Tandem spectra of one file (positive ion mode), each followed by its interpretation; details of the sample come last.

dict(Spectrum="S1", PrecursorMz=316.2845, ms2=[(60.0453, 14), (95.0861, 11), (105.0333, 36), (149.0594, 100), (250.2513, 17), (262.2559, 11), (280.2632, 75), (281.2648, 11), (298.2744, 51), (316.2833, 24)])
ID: C18H38NO3+; most likely C18H37NO3 as [M+H]+. No structure assigned. Retention 6.2 min.

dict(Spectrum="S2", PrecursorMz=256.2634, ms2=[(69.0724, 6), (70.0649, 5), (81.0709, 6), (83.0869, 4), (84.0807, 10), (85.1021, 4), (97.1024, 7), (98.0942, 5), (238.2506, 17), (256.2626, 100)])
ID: Composition C16H34NO+; not identified further. This scan alone may not settle the call. Retention 9.3 min.

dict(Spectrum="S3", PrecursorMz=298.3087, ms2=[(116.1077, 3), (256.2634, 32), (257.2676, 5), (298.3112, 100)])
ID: C19H40NO+; most likely C19H39NO as [M+H]+. No structure assigned. Likely class: Fatty Acyls. Retention 9.3 min.
Peaks:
  116.1077: C6H14NO+
  256.2634: C16H34NO+ (C3H6 lost)
  298.3112: C19H40NO+ (precursor)
Structure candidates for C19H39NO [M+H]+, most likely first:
  Hexadecanoic acid propylamide, CCCCCCCCCCCCCCCC(=O)NCCC: 15%
  Palmitoylisopropylamide, CCCCCCCCCCCCCCCC(=O)NC(C)C: 9%
  other: 76%

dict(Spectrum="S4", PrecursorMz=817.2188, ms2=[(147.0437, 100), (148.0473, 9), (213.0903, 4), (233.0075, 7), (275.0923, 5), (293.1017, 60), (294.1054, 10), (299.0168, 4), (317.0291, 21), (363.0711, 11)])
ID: Best ion formula, uncertain: C38H41O20+. Retention 3.9 min.
Peaks:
  147.0437: C9H7O2+
  275.0923: C15H15O5+
  293.1017: C15H17O6+
  317.0291: C15H9O8+
  363.0711: C17H15O9+

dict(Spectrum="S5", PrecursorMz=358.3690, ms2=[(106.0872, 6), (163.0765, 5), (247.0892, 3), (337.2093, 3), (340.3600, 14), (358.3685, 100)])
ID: Best ion formula, uncertain: C22H48NO2+. Retention 7.7 min.

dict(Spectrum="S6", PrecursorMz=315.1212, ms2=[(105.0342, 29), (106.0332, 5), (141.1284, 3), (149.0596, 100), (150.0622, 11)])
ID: Likely Diethylene glycol dibenzoate, O=C(OCCOCCOC(=O)c1ccccc1)c1ccccc1 or a close isomer (C18H18O5, [M+H]+). Retention 5.6 min.
Peaks:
  105.0342: C7H5O+
  149.0596: C9H9O2+
Structure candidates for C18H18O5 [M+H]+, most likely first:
  Diethylene glycol dibenzoate, O=C(OCCOCCOC(=O)c1ccccc1)c1ccccc1: 42%
  other: 58%

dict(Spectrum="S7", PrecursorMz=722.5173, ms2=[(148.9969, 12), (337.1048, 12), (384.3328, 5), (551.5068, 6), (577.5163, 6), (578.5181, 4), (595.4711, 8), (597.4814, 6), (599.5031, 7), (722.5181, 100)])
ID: Composition C39H73NNaO9+; not identified further. Likely class: Sphingolipids. Another ion of the same compound would help confirm this. Retention 9.8 min.
Peaks:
  551.5068: C38H65NO+•
  599.5031: C37H68NaO4+
  722.5181: C39H73NNaO9+ (precursor)

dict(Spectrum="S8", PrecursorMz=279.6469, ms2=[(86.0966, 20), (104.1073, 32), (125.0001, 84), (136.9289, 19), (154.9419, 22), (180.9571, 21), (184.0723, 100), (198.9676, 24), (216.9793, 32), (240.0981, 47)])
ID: Reads as inorganic or metal-containing ion. This scan alone may not settle the call. Retention 6.7 min.

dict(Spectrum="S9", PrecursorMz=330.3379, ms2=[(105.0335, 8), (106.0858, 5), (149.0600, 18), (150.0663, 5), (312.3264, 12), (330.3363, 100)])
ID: Composition C20H44NO2+; not identified further. Retention 7.1 min.

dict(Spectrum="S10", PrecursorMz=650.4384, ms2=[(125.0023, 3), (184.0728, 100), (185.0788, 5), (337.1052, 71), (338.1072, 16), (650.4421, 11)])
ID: A weak lead: PC 25:1;O, C33H64NO9P, [M+H]+. Retention 8.1 min.
Peaks:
  184.0728: C5H15NO4P+
  337.1052: C13H22O8P+
  650.4421: C33H65NO9P+ (precursor)

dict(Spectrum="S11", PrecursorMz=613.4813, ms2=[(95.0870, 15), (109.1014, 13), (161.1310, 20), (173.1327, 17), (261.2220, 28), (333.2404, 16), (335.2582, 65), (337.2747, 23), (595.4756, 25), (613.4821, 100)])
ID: By mass alone: 173.1327 C13H17+, 109.1014 C8H13+. Retention 9.2 min.

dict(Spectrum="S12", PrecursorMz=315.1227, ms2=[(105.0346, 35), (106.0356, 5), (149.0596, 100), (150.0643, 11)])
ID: Likely Diethylene glycol dibenzoate, O=C(OCCOCCOC(=O)c1ccccc1)c1ccccc1 (C18H18O5, [M+H]+). This scan alone may not settle the call. Retention 7.4 min.
Peaks:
  149.0596: C9H9O2+
Structure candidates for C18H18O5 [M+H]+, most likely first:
  Diethylene glycol dibenzoate, O=C(OCCOCCOC(=O)c1ccccc1)c1ccccc1: 77%
  other: 23%

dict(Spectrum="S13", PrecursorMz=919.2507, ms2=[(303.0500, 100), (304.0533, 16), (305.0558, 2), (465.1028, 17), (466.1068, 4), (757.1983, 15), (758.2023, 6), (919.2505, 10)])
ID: [M]+ of C42H47O23; a weak lead is Delphinidin-3-coumaroyl rutinoside-5-glucoside, CC1OC(OCC2OC(Oc3cc4c(OC5OC(CO)C(O)C(O)C5O)cc(O)cc4[o+]c3-c3cc(O)c(O)c(O)c3)C(O)C(O)C2O)C(O)C(O)C1OC(=O)C=Cc1ccc(O)cc1 or something close to it. Likely class: Flavonoids. Retention 3.5 min.
Peaks:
  303.0500: C15H11O7+
  465.1028: C21H21O12+
  757.1983: C36H37O18+
  919.2505: C42H47O23+ (precursor)
Structure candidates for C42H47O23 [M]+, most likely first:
  Delphinidin-3-coumaroyl rutinoside-5-glucoside, CC1OC(OCC2OC(Oc3cc4c(OC5OC(CO)C(O)C(O)C5O)cc(O)cc4[o+]c3-c3cc(O)c(O)c(O)c3)C(O)C(O)C2O)C(O)C(O)C1OC(=O)C=Cc1ccc(O)cc1: 54%
  CC1OC(OCC2OC(Oc3cc4c(OC5OC(CO)C(O)C(O)C5O)cc(O)cc4[o+]c3-c3cc(O)c(O)c(O)c3)C(O)C(O)C2O)C(O)C(OC(=O)C=Cc2ccc(O)cc2)C1O: 4%
  other: 42%

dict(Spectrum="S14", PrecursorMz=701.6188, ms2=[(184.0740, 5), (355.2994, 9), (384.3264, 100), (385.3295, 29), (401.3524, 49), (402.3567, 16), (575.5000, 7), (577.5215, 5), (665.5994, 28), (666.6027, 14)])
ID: Best ion formula, uncertain: C44H81N2O4+. Likely class: Fatty Acyls. Retention 9.6 min.
Peaks:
  355.2994: C25H39O+
  384.3264: C26H42NO+
  401.3524: C26H45N2O+
  665.5994: C44H77N2O2+ (2 H2O lost)
Structure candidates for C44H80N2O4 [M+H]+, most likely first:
  CCCCCCC(O)CCCCCCCCCCC(=O)NCc1cccc(CNC(=O)CCCCCCCCCCC(O)CCCCCC)c1: 28%
  CCCCCCC(O)CCCCCCCCCCC(=O)NCc1ccc(CNC(=O)CCCCCCCCCCC(O)CCCCCC)cc1: 17%
  CCCCCCCC(O)CCCCCCCCCC(=O)NCc1cccc(CNC(=O)CCCCCCCCCC(O)CCCCCCC)c1: 3%
  other: 52%

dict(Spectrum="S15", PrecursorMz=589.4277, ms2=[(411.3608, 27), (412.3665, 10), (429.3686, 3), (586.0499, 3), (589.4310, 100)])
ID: Best ion formula, uncertain: C30H62NaO9+. Another ion of the same compound would help confirm this. Retention 8.5 min.

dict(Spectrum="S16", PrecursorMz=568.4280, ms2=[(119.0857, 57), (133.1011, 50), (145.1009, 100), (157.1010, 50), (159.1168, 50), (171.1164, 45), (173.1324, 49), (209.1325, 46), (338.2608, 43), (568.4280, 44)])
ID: By mass alone: 173.1324 C13H17+, 171.1164 C13H15+, 159.1168 C12H15+, 157.1010 C12H13+, 145.1009 C11H13+, 133.1011 C10H13+, 119.0857 C9H11+. Ranked ion formulas (unconfirmed): C36H59NO2P+, score 0.15. Retention 9.7 min.

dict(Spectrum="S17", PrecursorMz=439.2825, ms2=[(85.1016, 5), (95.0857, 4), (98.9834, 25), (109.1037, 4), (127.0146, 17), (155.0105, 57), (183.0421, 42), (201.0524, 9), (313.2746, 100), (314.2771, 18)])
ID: [M+H]+ of C21H43O7P; a weak lead is CCCCCCCCCCCCCCCC(=O)OCC(O)COP(=O)(O)OCC or something close to it. Likely class: Glycerophospholipids. Retention 8.0 min.
Peaks:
  85.1016: C6H13+
  98.9834: H4O4P+
  127.0146: C2H8O4P+
  155.0105: C3H8O5P+
  183.0421: C5H12O5P+
  201.0524: C5H14O6P+
  313.2746: C19H37O3+
Structure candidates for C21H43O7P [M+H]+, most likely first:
  CCCCCCCCCCCCCCCC(=O)OCC(O)COP(=O)(O)OCC: 69%
  CCCCCCCCCCCCCCCC(=O)OCC(O)COP(=O)(OC)OC: 7%
  other: 24%

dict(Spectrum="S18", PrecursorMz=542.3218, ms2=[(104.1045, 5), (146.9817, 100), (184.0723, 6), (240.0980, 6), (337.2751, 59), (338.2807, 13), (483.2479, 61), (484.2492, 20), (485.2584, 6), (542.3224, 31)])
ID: C26H50NNaO7P+; most likely C26H50NO7P as [M+Na]+. No structure assigned. Likely class: Glycerophospholipids. Retention 6.7 min.
Peaks:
  146.9817: C2H5NaO4P+
  483.2479: C23H41NaO7P+ (C3H9N lost)
  542.3224: C26H50NNaO7P+ (precursor)

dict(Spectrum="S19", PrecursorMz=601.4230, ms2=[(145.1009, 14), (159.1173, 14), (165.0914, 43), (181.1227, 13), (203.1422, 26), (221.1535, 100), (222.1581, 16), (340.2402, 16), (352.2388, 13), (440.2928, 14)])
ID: Best ion formula, uncertain: C40H57O4+. Retention 9.1 min.
Peaks:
  145.1009: C11H13+
  159.1173: C12H15+
  165.0914: C10H13O2+
  181.1227: C11H17O2+
  203.1422: C14H19O+
  221.1535: C14H21O2+
  340.2402: C23H32O2+•
  352.2388: C24H32O2+•
  440.2928: C28H40O4+•

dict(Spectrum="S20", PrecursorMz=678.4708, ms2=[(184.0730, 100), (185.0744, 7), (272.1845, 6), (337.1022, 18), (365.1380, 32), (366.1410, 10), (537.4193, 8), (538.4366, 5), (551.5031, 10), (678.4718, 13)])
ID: C35H69NO9P+; most likely C35H68NO9P as [M+H]+. No structure assigned. Likely class: Glycerophospholipids. This scan alone may not settle the call. Retention 8.7 min.
Peaks:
  184.0730: C5H15NO4P+
  272.1845: C14H26NO4+
  538.4366: C32H61NO3P+
  678.4718: C35H69NO9P+ (precursor)

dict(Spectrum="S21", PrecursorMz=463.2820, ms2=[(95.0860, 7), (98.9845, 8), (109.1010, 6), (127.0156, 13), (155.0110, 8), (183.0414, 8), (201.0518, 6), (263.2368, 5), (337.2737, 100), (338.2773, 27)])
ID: [M+H]+ of C23H43O7P; a weak lead is CCCCCC=CCC=CCCCCCCCC(=O)OCC(O)COP(=O)(O)OCC or something close to it. Likely class: Glycerophospholipids. Retention 7.5 min.
Peaks:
  95.0860: C7H11+
  98.9845: H4O4P+
  109.1010: C8H13+
  127.0156: C2H8O4P+
  155.0110: C3H8O5P+
  183.0414: C5H12O5P+
  201.0518: C5H14O6P+
  263.2368: C18H31O+
  337.2737: C21H37O3+
Structure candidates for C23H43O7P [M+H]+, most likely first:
  CCCCCC=CCC=CCCCCCCCC(=O)OCC(O)COP(=O)(O)OCC: 41%
  CCCCCC=CCC=CCCCCCCCC(=O)OC(CO)COP(=O)(O)OCC (in silico): 5%
  other: 54%

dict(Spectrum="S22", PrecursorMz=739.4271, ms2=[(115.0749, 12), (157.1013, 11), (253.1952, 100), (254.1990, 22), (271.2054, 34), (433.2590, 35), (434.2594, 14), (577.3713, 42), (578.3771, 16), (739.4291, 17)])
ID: [M+H-H2O]+ of C39H64O14; a weak lead is CC(CCC1(O)OC2CC3C4CC=C5CC(OC6OC(CO)C(O)C(O)C6O)CCC5(C)C4CCC3(C)C2C1C)COC1OC(CO)C(O)C(O)C1O or something close to it. Likely class: Steroids and steroid derivatives. Retention 4.7 min.
Peaks:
  115.0749: C6H11O2+
  157.1013: C12H13+
  253.1952: C19H25+
  271.2054: C19H27O+
  433.2590: C25H37O6+
  577.3713: C33H53O8+
  739.4291: C39H63O13+ (precursor)
Structure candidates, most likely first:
  CC(CCC1(O)OC2CC3C4CC=C5CC(OC6OC(CO)C(O)C(O)C6O)CCC5(C)C4CCC3(C)C2C1C)COC1OC(CO)C(O)C(O)C1O as [M+H-H2O]+: 13%
  Funkioside C, CC1CCC2(OC1)OC1CC3C4CC=C5CC(OC6OC(CO)C(OC7OC(CO)C(O)C(O)C7O)C(O)C6O)CCC5(C)C4CCC3(C)C1C2C as [M+H]+: 13%
  Melongoside F, CC1CCC2(OC1)OC1CC3C4CC=C5CC(OC6OC(CO)C(O)C(O)C6OC6OC(CO)C(O)C(O)C6O)CCC5(C)C4CCC3(C)C1C2C as [M+H]+: 7%
  CC1CCC2(OC1)OC1CC3C4CC=C5CC(OC6OC(CO)C(O)C(OC7OC(CO)C(O)C(O)C7O)C6O)CCC5(C)C4CCC3(C)C1C2C as [M+H]+: 4%
  other: 63%

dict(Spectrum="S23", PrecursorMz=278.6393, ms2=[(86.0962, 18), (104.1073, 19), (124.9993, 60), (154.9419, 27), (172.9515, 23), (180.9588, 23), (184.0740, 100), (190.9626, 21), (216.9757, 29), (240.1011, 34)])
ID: Not annotated. Retention 6.4 min.

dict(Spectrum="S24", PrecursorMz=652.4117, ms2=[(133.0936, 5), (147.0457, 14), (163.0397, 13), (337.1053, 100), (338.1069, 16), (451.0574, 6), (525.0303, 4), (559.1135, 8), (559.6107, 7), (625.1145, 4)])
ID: Composition C28H62NO15+; not identified further. This scan alone may not settle the call. Retention 4.0 min.

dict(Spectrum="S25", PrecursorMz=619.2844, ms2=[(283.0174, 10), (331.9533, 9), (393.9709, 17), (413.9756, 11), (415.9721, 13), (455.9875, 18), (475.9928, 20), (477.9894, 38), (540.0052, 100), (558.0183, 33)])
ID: Composition C27H49NaO12P+; not identified further. This scan alone may not settle the call. Some main peaks are unassigned, so the spectrum may be mixed. Retention 6.5 min.

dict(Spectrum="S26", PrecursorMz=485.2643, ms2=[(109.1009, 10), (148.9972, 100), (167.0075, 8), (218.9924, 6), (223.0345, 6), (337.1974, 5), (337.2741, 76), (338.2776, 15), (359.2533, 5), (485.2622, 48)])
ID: [M+Na]+ of C23H43O7P; a weak lead is CCCCCC=CCC=CCCCCCCCC(=O)OCC(O)COP(=O)(O)OCC or something close to it. Likely class: Glycerophospholipids. Retention 7.5 min.
Peaks:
  109.1009: C8H13+
  148.9972: C2H7NaO4P+
  167.0075: C2H9NaO5P+
  223.0345: C5H13NaO6P+
  337.2741: C21H37O3+
  485.2622: C23H43NaO7P+ (precursor)
Structure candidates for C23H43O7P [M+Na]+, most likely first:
  CCCCCC=CCC=CCCCCCCCC(=O)OCC(O)COP(=O)(O)OCC: 35%
  CCCCCC=CCC=CCCCCCCCC(=O)OCC(O)COP(=O)(OC)OC (in silico): 7%
  other: 58%

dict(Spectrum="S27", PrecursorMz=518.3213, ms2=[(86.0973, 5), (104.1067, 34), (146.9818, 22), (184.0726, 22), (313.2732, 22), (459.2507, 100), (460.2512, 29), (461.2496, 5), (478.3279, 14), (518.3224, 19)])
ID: Composition C24H50NNaO7P+; not identified further. Retention 7.0 min.

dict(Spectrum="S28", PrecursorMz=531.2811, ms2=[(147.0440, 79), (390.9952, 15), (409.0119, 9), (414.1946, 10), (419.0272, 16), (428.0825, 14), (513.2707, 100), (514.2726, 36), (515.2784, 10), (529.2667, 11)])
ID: Best ion formula, uncertain: C26H43O11+. Another ion of the same compound would help confirm this. Retention 3.9 min.
Peaks:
  147.0440: C9H7O2+
  513.2707: C26H41O10+ (H2O lost)

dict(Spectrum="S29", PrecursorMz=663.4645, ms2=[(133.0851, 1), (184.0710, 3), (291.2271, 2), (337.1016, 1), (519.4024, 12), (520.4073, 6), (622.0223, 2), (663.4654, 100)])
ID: C33H68NaO11+; most likely C33H68O11 as [M+Na]+. No structure assigned. Another ion of the same compound would help confirm this. Retention 8.1 min.
Peaks:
  133.0851: C6H13O3+
  663.4654: C33H68NaO11+ (precursor)

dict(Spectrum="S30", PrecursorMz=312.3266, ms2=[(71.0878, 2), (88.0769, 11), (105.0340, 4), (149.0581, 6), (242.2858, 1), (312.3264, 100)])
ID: Composition C20H42NO+; not identified further. This scan alone may not settle the call. Retention 9.4 min.

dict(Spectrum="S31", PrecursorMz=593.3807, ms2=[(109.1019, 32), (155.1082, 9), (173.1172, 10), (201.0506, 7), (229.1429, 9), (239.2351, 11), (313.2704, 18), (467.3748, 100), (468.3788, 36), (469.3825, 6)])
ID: C30H58O9P+; most likely C30H57O9P as [M+H]+. No structure assigned. Retention 9.4 min.
Peaks:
  109.1019: C8H13+
  173.1172: C9H17O3+
  229.1429: C12H21O4+
  467.3748: C28H51O5+
Structure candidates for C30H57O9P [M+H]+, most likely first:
  CCCCCCCCCCCCCCCC(=O)OCC(COP(=O)(O)OCC)OC(=O)CCCCCCCC=O (in silico): 20%
  other: 80%

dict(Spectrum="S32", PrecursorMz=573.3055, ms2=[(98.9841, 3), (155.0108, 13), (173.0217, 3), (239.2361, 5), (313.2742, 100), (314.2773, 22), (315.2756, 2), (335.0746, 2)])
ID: Probably LPI 16:0, C25H49O12P, as [M+H]+. Retention 6.8 min.
Peaks:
  155.0108: C3H8O5P+
  239.2361: C16H31O+
  313.2742: C19H37O3+

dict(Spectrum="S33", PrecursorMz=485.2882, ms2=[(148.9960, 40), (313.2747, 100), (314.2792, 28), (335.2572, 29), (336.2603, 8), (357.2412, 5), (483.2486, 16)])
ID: Probably LPG 16:0, C22H45O9P, as [M+H]+. Retention 7.1 min.
Peaks:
  313.2747: C19H37O3+
  335.2572: C21H35O3+
  357.2412: C16H38O6P+

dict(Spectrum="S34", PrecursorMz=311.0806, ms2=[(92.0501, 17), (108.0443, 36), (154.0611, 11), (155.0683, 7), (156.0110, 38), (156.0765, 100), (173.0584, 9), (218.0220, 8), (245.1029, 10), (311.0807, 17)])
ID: Likely Sulfadimethoxine, COc1cc(NS(=O)(=O)c2ccc(N)cc2)nc(OC)n1 (C12H14N4O4S, [M+H]+). Likely class: Benzene and substituted derivatives. Retention 4.4 min.
Peaks:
  92.0501: C6H6N+
  108.0443: C6H6NO+
  154.0611: C6H8N3O2+
  156.0110: C6H6NO2S+
  156.0765: C6H10N3O2+
  218.0220: C6H8N3O4S+ (C6H7N lost)
  245.1029: C12H13N4O2+ (H2O2S lost)
  311.0807: C12H15N4O4S+ (precursor)
Structure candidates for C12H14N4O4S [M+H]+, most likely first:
  Sulfadimethoxine, COc1cc(NS(=O)(=O)c2ccc(N)cc2)nc(OC)n1: 79%
  sulphamoprine, COc1cc(OC)nc(NS(=O)(=O)c2ccc(N)cc2)n1: 9%
  Sulfadoxine, COc1ncnc(NS(=O)(=O)c2ccc(N)cc2)c1OC: 5%
  other: 7%

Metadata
Source given for the study: food metagenome
MS platform: maXis
Study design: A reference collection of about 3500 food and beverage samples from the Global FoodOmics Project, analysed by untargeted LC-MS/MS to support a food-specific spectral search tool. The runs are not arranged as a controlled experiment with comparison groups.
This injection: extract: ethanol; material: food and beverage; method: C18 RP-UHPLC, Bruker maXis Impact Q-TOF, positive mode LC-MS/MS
Title: Global Foodomics dataset 3500
Tags: food
